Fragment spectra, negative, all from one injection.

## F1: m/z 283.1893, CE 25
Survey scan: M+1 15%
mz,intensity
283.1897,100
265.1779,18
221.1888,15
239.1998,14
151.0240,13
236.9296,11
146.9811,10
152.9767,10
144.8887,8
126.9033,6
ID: Tentative composition C16H27O4-. RT = 5.2 min

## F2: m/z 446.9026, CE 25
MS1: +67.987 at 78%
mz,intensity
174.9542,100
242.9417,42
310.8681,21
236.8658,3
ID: Reads as inorganic or metal-containing ion. RT = 5.2 min

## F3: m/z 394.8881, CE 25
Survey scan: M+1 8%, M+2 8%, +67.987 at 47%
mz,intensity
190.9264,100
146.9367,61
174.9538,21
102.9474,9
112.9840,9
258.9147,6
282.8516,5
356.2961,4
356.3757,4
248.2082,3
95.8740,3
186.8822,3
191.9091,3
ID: Reads as inorganic or metal-containing ion. RT = 5.2 min

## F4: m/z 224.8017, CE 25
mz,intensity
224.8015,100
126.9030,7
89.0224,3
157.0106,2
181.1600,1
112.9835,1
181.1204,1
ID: Reads as inorganic or metal-containing ion. A better scan would help confirm this. RT = 5.2 min

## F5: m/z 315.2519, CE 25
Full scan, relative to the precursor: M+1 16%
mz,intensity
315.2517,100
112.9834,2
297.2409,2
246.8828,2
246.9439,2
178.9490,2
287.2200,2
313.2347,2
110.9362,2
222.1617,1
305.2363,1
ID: Tentative composition C18H35O4-. A better scan would help confirm this. RT = 5.2 min

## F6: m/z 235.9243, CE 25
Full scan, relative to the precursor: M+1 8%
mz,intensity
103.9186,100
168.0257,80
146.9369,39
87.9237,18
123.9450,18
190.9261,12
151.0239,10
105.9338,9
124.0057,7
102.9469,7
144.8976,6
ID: Reads as inorganic or metal-containing ion. RT = 5.2 min

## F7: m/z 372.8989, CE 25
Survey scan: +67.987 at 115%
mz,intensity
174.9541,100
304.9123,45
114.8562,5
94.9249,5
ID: Reads as inorganic or metal-containing ion. RT = 5.2 min

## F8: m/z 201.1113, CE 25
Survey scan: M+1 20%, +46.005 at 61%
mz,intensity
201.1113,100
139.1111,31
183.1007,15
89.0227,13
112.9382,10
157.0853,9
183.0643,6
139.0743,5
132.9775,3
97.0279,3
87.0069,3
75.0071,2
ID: Tentative composition C10H17O4-. RT = 5.2 min.
Fragment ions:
  m/z 97.0279 C5H5O2-
  m/z 139.1111 C9H15O- (CH2O3 lost)
  m/z 157.0853 C8H13O3- (C2H4O lost)
  m/z 183.1007 C10H15O3- (H2O lost)
  m/z 201.1113 precursor

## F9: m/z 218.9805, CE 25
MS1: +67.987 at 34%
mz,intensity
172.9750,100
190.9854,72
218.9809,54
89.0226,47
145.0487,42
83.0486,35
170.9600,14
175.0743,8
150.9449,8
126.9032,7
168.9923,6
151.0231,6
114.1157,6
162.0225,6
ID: Reads as inorganic or metal-containing ion. RT = 5.2 min

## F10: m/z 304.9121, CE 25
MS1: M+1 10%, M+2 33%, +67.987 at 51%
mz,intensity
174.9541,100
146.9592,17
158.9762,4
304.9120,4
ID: Reads as inorganic or metal-containing ion. A better scan would help confirm this. RT = 5.2 min

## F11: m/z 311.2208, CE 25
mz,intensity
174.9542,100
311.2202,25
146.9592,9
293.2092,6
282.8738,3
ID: Tentative composition C18H31O4-. Much of the strong signal is not assigned to this ion. The spectrum may be mixed. RT = 5.2 min

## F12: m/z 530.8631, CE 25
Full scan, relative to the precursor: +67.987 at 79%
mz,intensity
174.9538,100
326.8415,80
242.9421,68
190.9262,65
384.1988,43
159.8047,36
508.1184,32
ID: Reads as inorganic or metal-containing ion. RT = 5.2 min

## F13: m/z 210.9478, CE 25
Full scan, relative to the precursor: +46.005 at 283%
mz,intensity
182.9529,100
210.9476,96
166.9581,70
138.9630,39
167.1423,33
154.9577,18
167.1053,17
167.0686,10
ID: Reads as inorganic or metal-containing ion. RT = 5.2 min

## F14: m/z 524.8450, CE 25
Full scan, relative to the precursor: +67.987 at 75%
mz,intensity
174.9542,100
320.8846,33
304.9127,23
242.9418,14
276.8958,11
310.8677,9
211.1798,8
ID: Reads as inorganic or metal-containing ion. RT = 5.2 min

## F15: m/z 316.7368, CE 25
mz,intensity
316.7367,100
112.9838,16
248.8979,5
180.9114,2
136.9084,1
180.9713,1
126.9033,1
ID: Reads as inorganic or metal-containing ion. RT = 5.2 min

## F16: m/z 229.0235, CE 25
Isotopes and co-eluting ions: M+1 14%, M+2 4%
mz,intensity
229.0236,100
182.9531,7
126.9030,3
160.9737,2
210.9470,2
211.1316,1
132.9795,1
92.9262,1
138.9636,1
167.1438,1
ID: Reads as inorganic or metal-containing ion. RT = 5.2 min

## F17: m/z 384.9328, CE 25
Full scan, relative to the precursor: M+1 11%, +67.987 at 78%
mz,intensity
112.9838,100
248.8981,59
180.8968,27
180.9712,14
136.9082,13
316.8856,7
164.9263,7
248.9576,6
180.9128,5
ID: Reads as inorganic or metal-containing ion. RT = 5.2 min

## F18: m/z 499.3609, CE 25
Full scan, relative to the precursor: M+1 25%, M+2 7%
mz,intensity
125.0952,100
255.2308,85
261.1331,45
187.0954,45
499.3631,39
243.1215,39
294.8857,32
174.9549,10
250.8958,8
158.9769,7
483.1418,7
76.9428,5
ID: Tentative formulas, best first: C22H52N4O6P- (67% of fragment height). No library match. RT = 5.2 min

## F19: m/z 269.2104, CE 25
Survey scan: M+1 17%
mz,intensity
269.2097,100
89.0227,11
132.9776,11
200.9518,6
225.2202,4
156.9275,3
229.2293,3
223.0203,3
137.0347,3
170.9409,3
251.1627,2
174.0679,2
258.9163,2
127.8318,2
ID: Composition C16H29O3-; not identified further. A better scan would help confirm this. RT = 5.2 min

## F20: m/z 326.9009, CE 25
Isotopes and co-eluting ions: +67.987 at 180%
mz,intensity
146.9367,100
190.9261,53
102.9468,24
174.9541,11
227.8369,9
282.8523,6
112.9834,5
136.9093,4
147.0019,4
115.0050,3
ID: Reads as inorganic or metal-containing ion. RT = 5.2 min

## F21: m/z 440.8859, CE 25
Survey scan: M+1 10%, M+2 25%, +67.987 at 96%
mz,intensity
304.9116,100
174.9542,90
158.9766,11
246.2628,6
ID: Reads as inorganic or metal-containing ion. A better scan would help confirm this. RT = 5.2 min

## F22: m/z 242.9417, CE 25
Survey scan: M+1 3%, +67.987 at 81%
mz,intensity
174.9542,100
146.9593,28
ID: Reads as inorganic or metal-containing ion. A better scan would help confirm this. RT = 5.2 min

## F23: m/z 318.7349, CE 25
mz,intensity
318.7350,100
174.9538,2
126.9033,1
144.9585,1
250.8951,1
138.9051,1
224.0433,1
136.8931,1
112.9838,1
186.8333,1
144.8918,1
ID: Reads as inorganic or metal-containing ion. A better scan would help confirm this. RT = 5.2 min

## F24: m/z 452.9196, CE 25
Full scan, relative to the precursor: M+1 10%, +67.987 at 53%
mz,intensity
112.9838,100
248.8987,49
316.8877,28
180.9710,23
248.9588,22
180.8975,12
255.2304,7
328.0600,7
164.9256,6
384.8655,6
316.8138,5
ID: Reads as inorganic or metal-containing ion. RT = 5.3 min

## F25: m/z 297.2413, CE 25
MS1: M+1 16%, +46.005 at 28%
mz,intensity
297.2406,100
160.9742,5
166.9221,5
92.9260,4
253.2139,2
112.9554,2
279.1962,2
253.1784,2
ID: Composition C18H33O3-; not identified further. A better scan would help confirm this. RT = 5.3 min

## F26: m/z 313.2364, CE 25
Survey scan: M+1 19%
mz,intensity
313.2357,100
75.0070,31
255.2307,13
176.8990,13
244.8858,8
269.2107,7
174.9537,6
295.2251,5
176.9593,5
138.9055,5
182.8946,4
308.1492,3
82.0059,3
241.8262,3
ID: Tentative composition C18H33O4-. RT = 5.3 min

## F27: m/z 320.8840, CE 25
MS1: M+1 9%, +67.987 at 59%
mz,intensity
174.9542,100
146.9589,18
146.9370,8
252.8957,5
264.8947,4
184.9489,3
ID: Reads as inorganic or metal-containing ion. RT = 5.3 min

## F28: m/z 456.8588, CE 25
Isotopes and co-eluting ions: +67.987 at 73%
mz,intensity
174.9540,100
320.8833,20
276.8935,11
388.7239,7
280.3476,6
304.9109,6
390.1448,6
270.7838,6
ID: Reads as inorganic or metal-containing ion. RT = 5.3 min

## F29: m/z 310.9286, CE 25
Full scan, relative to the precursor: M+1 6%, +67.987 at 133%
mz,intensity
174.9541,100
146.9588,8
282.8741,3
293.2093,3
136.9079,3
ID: Reads as inorganic or metal-containing ion. RT = 5.3 min

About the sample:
Sample origin: Mus musculus
Instrument: Thermo Q Exactive Plus Orbitrap
Treatment: normal diet
Genotype: wild type
Time: 16 weeks
Material: liver
Method: negative mode, reversed phase C18
Sample: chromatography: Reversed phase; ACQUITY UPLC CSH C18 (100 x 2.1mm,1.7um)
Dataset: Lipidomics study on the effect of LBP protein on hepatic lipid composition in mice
